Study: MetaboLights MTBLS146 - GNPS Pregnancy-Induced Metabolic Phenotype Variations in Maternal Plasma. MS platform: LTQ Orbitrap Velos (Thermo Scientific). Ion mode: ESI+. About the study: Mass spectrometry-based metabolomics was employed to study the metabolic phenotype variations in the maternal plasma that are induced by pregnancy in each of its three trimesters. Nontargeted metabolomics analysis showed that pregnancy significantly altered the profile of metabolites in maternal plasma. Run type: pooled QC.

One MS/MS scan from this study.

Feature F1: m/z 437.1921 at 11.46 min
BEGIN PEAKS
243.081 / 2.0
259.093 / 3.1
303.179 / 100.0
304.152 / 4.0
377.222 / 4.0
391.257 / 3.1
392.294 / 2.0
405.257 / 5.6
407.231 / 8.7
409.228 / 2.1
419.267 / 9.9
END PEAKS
Ion formula probably C24H30NaO6+. This ion alone may not settle the call.
